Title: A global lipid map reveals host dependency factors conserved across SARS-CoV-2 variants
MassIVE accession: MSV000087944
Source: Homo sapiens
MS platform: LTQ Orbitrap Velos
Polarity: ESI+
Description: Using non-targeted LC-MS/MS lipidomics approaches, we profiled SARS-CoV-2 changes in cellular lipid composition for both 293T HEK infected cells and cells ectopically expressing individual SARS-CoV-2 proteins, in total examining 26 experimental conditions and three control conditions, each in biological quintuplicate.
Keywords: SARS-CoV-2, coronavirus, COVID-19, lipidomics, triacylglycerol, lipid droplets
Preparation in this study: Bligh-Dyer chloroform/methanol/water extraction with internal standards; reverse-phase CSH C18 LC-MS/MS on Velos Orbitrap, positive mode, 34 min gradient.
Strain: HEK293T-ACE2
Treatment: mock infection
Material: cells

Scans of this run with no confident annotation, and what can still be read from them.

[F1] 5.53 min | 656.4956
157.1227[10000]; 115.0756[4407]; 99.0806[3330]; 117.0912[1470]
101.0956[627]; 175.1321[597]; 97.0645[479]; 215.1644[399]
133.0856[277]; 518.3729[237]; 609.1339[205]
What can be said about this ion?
Ion C33H70NO11+, likely [M+NH4]+ of C33H66O11; structure open. (p = 0.80).
Peak assignments: 157.1227 C9H17O2+; 117.0912 C6H13O2+; 115.0756 C6H11O2+; 101.0956 C6H13O+; 99.0806 C6H11O+; 97.0645 C6H9O+
Possible structures for C33H66O11 [M+NH4]+ (probability): C=CCOCC(C)OCC(C)OCC(C)OCC(C)OCC(C)OCC(C)OCC(C)OCC(C)OCC(C)OCC(C)O (in silico) (9%); C=CCOC(C)COC(C)COC(C)COC(C)COC(C)COC(C)COC(C)COC(C)COC(C)COC(C)CO (in silico) (6%); C=CCOCCCOCCCOCCCOCCCOCCCOCCCOCCCOCCCOCCCOCC(C)O (5%); CCC(C)(C)C(=O)OCC(C)OCC(C)OCC(C)OCC(C)OCC(C)OCC(C)OCC(C)OCC(C)OCC(C)O (3%); none of these (77%)

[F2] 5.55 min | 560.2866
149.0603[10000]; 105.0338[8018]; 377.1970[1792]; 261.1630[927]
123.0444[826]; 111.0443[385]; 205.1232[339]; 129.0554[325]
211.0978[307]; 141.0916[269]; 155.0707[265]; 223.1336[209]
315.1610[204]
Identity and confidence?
Ion C30H42NO9+, likely [M+NH4]+ of C30H38O9; structure open. (p = 0.82).
Peak assignments: 377.1970 C21H29O6+; 149.0603 C9H9O2+; 123.0444 C7H7O2+; 105.0338 C7H5O+

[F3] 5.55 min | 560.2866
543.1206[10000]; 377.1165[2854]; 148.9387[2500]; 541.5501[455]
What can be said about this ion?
Best ion formula, uncertain: C30H42NO9+. This scan alone may not settle the call. Much of the strong signal is not assigned to this ion.

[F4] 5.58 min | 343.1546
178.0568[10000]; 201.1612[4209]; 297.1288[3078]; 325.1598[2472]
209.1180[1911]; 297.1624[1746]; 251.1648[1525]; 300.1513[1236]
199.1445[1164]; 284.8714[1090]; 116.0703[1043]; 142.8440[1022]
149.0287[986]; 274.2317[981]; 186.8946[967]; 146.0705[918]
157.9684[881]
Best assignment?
Best ion formula, uncertain: C20H23O5+. This scan alone may not settle the call.

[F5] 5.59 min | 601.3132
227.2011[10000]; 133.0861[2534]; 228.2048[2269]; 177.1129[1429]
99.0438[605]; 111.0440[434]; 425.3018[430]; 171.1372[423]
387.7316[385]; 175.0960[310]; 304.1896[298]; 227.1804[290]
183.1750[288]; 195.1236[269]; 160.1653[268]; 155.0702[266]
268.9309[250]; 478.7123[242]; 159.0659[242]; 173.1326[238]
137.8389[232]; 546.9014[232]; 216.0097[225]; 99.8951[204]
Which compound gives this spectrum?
Best ion formula, uncertain: C32H45N2O9+. This ion alone may not settle the call. (p = 0.80).
Peak assignments: 227.2011 C14H27O2+; 111.0440 C6H7O2+; 99.0438 C5H7O2+

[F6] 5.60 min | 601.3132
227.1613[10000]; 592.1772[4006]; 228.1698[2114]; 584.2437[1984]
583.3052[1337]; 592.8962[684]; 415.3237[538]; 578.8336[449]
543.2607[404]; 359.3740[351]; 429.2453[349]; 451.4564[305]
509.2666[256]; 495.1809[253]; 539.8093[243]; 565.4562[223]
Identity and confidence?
Best ion formula, uncertain: C32H45N2O9+. This ion alone may not settle the call. Much of the strong signal is not assigned to this ion.

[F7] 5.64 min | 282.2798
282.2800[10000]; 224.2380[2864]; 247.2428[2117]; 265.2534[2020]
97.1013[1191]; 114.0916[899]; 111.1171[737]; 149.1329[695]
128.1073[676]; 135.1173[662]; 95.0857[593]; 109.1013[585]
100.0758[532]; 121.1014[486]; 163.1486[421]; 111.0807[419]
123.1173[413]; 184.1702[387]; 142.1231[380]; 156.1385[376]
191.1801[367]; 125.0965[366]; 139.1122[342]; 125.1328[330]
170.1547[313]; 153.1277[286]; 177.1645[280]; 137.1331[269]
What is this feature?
Tentatively the lipid FA 18:1 amide (C18H35NO, [M+H]+). (p = 0.60).
Peak assignments: 282.2800 C18H36NO+ (precursor); 265.2534 C18H33O+ (NH3 lost); 247.2428 C18H31+ (H2O + NH3 lost); 224.2380 C15H30N+ (C3H6O lost); 184.1702 C11H22NO+ (C7H14 lost); 170.1547 C10H20NO+; 156.1385 C9H18NO+; 153.1277 C10H17O+; 149.1329 C11H17+; 142.1231 C8H16NO+; 139.1122 C9H15O+; 137.1331 C10H17+; 135.1173 C10H15+; 128.1073 C7H14NO+; 125.1328 C9H17+; 125.0965 C8H13O+; 123.1173 C9H15+; 121.1014 C9H13+; 114.0916 C6H12NO+; 111.1171 C8H15+; 111.0807 C7H11O+; 109.1013 C8H13+; 100.0758 C5H10NO+; 97.1013 C7H13+; 95.0857 C7H11+

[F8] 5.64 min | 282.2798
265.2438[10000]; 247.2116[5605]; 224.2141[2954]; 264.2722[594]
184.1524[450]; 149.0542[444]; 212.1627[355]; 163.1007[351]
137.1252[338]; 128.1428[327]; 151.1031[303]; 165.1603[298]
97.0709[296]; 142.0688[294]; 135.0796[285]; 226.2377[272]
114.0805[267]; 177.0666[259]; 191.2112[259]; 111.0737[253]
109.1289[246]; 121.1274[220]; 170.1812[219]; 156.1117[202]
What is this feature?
Best ion formula, uncertain: C18H36NO+. Much of the strong signal is not assigned to this ion.

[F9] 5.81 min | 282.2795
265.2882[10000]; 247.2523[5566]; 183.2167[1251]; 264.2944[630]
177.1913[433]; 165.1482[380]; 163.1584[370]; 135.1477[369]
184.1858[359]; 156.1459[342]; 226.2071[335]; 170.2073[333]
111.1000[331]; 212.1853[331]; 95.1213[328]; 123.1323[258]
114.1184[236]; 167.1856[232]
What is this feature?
Best ion formula, uncertain: C18H36NO+. Much of the strong signal is not assigned to this ion.

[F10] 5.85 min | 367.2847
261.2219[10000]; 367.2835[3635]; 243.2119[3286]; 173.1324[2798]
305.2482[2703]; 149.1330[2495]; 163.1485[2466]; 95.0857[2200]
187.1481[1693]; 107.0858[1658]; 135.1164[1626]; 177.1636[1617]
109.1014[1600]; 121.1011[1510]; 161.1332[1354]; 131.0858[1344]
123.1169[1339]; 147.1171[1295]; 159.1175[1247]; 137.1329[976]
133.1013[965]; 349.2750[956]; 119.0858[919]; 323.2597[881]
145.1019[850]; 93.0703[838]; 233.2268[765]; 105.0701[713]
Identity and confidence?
Tentatively CCCCCC=CCC=CCC=CCCCCC(=O)OCCOCCO or a related isomer (C22H38O4, [M+H]+). (p = 0.51).
Peak assignments: 367.2835 C22H39O4+ (precursor); 349.2750 C22H37O3+ (H2O lost); 323.2597 C20H35O3+ (C2H4O lost); 305.2482 C20H33O2+ (C2H6O2 lost); 261.2219 C18H29O+; 233.2268 C17H29+; 187.1481 C14H19+; 177.1636 C13H21+; 173.1324 C13H17+; 163.1485 C12H19+; 161.1332 C12H17+; 159.1175 C12H15+; 149.1330 C11H17+; 147.1171 C11H15+; 145.1019 C11H13+; 137.1329 C10H17+; 135.1164 C10H15+; 133.1013 C10H13+; 131.0858 C10H11+; 123.1169 C9H15+; 121.1011 C9H13+; 119.0858 C9H11+; 109.1014 C8H13+; 107.0858 C8H11+; 105.0701 C8H9+; 95.0857 C7H11+; 93.0703 C7H9+
Possible structures for C22H38O4 [M+H]+ (probability): CCCCCC=CCC=CCC=CCCCCC(=O)OCCOCCO (42%); CCC=CCC=CCC=CCCCCCCCC(=O)OC(CO)COC (12%); none of these (46%)

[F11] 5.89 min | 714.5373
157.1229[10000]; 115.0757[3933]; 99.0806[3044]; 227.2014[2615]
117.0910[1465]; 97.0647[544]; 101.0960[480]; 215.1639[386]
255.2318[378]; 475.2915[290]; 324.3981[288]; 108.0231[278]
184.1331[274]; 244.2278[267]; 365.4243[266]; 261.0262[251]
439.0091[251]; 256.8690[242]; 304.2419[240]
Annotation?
Best ion formula, uncertain: C36H76NO12+. (p = 0.69).
Peak assignments: 227.2014 C14H27O2+; 157.1229 C9H17O2+; 117.0910 C6H13O2+; 115.0757 C6H11O2+; 101.0960 C6H13O+; 99.0806 C6H11O+; 97.0647 C6H9O+
Possible structures for C36H72O12 [M+NH4]+ (probability): C=CCOCC(C)OCC(C)OCC(C)OCC(C)OCC(C)OCC(C)OCC(C)OCC(C)OCC(C)OCC(C)OCC(C)O (in silico) (17%); none of these (83%)

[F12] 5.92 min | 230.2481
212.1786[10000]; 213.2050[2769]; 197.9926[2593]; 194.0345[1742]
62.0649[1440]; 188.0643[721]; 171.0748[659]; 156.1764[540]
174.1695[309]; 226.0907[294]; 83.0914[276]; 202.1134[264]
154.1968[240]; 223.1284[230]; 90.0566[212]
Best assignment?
Composition C14H32NO+; not identified further. Much of the strong signal is not assigned to this ion.

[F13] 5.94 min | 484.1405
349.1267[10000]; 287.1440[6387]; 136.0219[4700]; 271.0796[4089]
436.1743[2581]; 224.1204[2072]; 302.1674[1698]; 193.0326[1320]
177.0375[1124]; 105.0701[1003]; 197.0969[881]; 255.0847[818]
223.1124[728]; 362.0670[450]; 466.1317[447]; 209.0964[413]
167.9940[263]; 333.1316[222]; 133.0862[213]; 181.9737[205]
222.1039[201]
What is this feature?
Formula candidates: C23H27NNaO7S+, score 0.55. Top candidate: [M+Na]+ of C23H27NO7S. If C23H27NNaO7S+: peaks explained: 466.1317 C23H25NNaO6S+, 436.1743 C23H27NNaO6+, 362.0670 C15H17NNaO6S+, 209.0964 C15H13O+, 136.0219 C7H6NS+, 105.0701 C8H9+. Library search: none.

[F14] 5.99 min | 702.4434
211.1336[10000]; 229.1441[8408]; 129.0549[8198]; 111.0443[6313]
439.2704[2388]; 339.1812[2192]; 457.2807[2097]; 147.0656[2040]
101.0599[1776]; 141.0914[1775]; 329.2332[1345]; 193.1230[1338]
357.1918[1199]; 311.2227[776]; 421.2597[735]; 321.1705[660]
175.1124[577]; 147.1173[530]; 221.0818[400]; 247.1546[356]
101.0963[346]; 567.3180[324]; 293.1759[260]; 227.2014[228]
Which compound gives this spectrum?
Ion C36H64NO12+, likely [M+NH4]+ of C36H60O12; structure open. (p = 0.77).
Peak assignments: 457.2807 C24H41O8+; 439.2704 C24H39O7+; 421.2597 C24H37O6+; 357.1918 C18H29O7+; 339.1812 C18H27O6+; 329.2332 C18H33O5+; 321.1705 C18H25O5+; 311.2227 C18H31O4+; 229.1441 C12H21O4+; 221.0818 C12H13O4+; 211.1336 C12H19O3+; 193.1230 C12H17O2+; 175.1124 C12H15O+; 147.1173 C11H15+; 147.0656 C6H11O4+; 141.0914 C8H13O2+; 129.0549 C6H9O3+; 111.0443 C6H7O2+; 101.0599 C5H9O2+

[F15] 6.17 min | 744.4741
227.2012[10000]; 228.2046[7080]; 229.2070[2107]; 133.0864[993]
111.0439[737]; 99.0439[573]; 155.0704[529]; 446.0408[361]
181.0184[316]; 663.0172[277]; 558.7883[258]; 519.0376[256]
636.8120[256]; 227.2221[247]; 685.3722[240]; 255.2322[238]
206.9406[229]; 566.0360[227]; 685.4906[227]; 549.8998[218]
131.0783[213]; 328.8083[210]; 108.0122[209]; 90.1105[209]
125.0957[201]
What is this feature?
Low-mass fragments fit 155.0704 C8H11O3+, 133.0864 C6H13O3+, 111.0439 C6H7O2+, 99.0439 C5H7O2+. Formula: undetermined. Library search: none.

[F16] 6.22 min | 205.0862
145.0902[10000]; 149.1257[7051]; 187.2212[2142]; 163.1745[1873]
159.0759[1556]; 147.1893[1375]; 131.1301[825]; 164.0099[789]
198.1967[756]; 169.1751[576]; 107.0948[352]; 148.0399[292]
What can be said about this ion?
Best ion formula, uncertain: C12H13O3+. This scan alone may not settle the call. Much of the strong signal is not assigned to this ion.

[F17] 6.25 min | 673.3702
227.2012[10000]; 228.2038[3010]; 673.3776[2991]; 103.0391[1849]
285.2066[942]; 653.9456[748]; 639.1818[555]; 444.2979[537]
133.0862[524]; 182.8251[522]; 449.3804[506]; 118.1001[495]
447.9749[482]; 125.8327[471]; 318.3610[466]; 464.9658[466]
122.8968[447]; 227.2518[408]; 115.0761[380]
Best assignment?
Best ion formula, uncertain: C36H53N2O10+. This ion alone may not settle the call. (p = 0.89).
Peak assignments: 673.3776 C36H53N2O10+ (precursor); 449.3804 C32H49O+; 444.2979 C23H42NO7+; 285.2066 C16H29O4+; 227.2012 C14H27O2+; 103.0391 C4H7O3+

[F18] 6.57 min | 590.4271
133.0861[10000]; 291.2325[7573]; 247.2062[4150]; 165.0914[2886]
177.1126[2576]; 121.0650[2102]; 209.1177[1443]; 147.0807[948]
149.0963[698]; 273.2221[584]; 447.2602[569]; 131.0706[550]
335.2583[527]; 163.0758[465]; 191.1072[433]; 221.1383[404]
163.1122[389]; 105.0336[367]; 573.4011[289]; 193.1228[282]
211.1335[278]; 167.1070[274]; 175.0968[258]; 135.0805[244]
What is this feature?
Tentatively CCCCCCCCCc1ccc(OCCOCCOCCOCCOCCOCCOCCOCCO)cc1 or a related isomer (C31H56O9, [M+NH4]+). (p = 0.52).
Peak assignments: 447.2602 C22H39O9+; 291.2325 C19H31O2+; 273.2221 C19H29O+; 247.2062 C17H27O+; 209.1177 C12H17O3+; 191.1072 C12H15O2+; 165.0914 C10H13O2+; 163.0758 C10H11O2+; 149.0963 C10H13O+; 147.0807 C10H11O+; 131.0706 C6H11O3+; 121.0650 C8H9O+
Possible structures for C31H56O9 [M+NH4]+ (probability): CCCCCCCCCc1ccc(OCCOCCOCCOCCOCCOCCOCCOCCO)cc1 (32%); CCCCCCC(C)(C)c1ccc(OCCOCCOCCOCCOCCOCCOCCOCCO)cc1 (6%); CCC(C)CCC(CC)c1ccc(OCCOCCOCCOCCOCCOCCOCCOCCO)cc1 (4%); CCCCC(CCCC)c1ccc(OCCOCCOCCOCCOCCOCCOCCOCCO)cc1 (4%); CCCCCC(C)(CC)c1ccc(OCCOCCOCCOCCOCCOCCOCCOCCO)cc1 (3%); none of these (51%)

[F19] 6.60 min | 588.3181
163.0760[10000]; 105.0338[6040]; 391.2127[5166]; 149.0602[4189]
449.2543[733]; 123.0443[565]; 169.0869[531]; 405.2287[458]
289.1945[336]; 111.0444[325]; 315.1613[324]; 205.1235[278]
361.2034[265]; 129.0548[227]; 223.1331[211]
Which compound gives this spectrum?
Formula candidates: C32H46NO9+, score 0.80. If C32H46NO9+: fragment formulas: 449.2543 C25H37O7+, 405.2287 C23H33O6+, 391.2127 C22H31O6+, 169.0869 C9H13O3+, 163.0760 C10H11O2+, 149.0602 C9H9O2+, 123.0443 C7H7O2+, 105.0338 C7H5O+. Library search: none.
